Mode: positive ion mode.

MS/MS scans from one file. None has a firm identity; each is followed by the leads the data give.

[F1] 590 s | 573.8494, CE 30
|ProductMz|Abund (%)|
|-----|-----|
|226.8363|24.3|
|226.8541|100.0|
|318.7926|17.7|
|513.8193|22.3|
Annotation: Likely inorganic or metal-containing ion. Confidence 0.65.

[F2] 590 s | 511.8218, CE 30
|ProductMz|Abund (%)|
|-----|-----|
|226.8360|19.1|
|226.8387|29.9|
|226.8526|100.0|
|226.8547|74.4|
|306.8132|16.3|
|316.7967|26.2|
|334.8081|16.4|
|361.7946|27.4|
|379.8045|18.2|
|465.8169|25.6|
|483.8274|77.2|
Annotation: Likely inorganic or metal-containing ion. Confidence 0.80.

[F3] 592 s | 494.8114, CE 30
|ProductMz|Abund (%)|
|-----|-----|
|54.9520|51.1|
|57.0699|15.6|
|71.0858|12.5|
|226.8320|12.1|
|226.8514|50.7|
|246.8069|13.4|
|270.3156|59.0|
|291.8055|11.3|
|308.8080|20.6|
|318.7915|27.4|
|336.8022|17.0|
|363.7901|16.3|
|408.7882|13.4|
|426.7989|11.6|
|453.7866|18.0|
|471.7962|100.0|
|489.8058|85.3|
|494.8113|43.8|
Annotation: Likely inorganic or metal-containing ion. Confidence 0.80.

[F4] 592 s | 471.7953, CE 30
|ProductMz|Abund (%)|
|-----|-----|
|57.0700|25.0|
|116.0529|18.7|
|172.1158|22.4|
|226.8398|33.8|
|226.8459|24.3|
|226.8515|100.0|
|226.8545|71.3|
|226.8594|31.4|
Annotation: Likely inorganic or metal-containing ion. Confidence 0.80.

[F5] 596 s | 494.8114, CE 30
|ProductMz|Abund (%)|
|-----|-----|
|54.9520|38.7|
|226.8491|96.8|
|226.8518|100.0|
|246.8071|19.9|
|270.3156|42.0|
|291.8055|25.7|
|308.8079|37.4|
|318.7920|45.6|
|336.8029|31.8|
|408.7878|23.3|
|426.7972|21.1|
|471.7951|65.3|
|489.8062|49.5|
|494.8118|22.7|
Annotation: Likely inorganic or metal-containing ion. Confidence 0.80.
